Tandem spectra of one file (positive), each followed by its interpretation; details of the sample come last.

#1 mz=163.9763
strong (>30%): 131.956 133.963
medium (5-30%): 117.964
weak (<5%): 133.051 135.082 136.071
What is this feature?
Likely inorganic or metal-containing ion. Confidence 0.65. RT = 16.7 min

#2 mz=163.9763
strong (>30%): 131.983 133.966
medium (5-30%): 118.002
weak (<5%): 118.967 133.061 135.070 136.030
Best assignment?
Likely inorganic or metal-containing ion. A better scan would help confirm this. Confidence 0.64. RT = 16.7 min

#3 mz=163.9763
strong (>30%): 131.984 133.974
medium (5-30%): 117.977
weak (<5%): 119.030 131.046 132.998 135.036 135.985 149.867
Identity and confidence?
Reads as nickel adduct ion (NiC7H6O+). A better scan would help confirm this. Confidence 0.52. RT = 16.8 min

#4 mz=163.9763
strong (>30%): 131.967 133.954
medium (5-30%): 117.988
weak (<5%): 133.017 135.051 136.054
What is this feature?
Likely inorganic or metal-containing ion. A better scan would help confirm this. Confidence 0.70. RT = 16.8 min

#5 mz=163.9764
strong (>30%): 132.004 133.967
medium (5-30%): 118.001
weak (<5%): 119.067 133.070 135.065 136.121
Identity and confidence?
Likely inorganic or metal-containing ion. A better scan would help confirm this. Confidence 0.73. RT = 16.8 min

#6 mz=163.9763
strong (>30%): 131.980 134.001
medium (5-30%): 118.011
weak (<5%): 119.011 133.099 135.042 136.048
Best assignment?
Likely inorganic or metal-containing ion. A better scan would help confirm this. Confidence 0.70. RT = 16.8 min

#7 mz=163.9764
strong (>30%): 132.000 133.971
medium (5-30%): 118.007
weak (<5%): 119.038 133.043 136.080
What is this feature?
Likely inorganic or metal-containing ion. A better scan would help confirm this. Confidence 0.75. RT = 16.8 min

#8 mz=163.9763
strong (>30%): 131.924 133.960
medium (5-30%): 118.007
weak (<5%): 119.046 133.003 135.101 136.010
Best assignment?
Likely inorganic or metal-containing ion. Confidence 0.80. RT = 16.8 min

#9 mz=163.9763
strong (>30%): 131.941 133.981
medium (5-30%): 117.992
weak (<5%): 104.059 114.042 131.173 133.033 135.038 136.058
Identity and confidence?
Likely inorganic or metal-containing ion. A better scan would help confirm this. Confidence 0.69. RT = 16.9 min

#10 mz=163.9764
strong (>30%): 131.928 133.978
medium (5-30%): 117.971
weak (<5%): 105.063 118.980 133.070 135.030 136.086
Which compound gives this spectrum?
Likely inorganic or metal-containing ion. Confidence 0.80. RT = 16.9 min

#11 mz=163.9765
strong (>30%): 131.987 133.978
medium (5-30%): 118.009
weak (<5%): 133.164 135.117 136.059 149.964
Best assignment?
Reads as nickel adduct ion (NiC7H6O+). A better scan would help confirm this. Confidence 0.61. RT = 16.9 min

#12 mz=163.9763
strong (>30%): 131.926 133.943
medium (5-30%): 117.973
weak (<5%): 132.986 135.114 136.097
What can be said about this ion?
Likely inorganic or metal-containing ion. A better scan would help confirm this. Confidence 0.65. RT = 16.9 min

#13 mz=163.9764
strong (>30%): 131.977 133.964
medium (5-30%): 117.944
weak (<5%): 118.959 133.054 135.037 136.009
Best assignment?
Likely inorganic or metal-containing ion. Confidence 0.65. RT = 16.9 min

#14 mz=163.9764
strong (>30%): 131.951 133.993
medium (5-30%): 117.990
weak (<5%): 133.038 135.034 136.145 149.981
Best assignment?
Likely inorganic or metal-containing ion. A better scan would help confirm this. Confidence 0.64. RT = 17.0 min

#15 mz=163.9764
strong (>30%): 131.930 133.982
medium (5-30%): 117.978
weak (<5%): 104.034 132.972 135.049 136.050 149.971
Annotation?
Likely inorganic or metal-containing ion. Confidence 0.80. RT = 17.0 min

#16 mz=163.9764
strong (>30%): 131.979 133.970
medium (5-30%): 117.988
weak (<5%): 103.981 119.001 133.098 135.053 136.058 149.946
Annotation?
Likely inorganic or metal-containing ion. A better scan would help confirm this. Confidence 0.66. RT = 17.0 min

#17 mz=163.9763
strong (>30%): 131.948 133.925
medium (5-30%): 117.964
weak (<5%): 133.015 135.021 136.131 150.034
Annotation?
Likely inorganic or metal-containing ion. A better scan would help confirm this. Confidence 0.73. RT = 17.0 min

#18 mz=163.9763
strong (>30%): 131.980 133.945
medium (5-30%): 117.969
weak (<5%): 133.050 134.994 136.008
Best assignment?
Likely inorganic or metal-containing ion. A better scan would help confirm this. Confidence 0.71. RT = 17.0 min

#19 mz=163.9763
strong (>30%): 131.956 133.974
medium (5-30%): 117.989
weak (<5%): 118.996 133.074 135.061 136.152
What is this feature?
Likely inorganic or metal-containing ion. A better scan would help confirm this. Confidence 0.69. RT = 17.0 min

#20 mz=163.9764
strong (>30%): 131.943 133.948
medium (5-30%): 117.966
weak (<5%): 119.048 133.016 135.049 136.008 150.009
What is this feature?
Likely inorganic or metal-containing ion. A better scan would help confirm this. Confidence 0.61. RT = 17.1 min

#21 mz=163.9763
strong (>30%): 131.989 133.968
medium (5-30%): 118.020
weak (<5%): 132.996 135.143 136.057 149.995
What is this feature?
Likely inorganic or metal-containing ion. A better scan would help confirm this. Confidence 0.74. RT = 17.1 min

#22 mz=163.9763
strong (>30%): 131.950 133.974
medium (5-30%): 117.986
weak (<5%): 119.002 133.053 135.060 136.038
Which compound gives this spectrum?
Likely inorganic or metal-containing ion. A better scan would help confirm this. Confidence 0.72. RT = 17.1 min

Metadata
Species: Homo sapiens
Mass spectrometer: LTQ Orbitrap Velos (Thermo Scientific)
Study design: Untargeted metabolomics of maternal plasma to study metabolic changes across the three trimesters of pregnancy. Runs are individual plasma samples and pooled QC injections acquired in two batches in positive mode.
Material: maternal plasma
Study: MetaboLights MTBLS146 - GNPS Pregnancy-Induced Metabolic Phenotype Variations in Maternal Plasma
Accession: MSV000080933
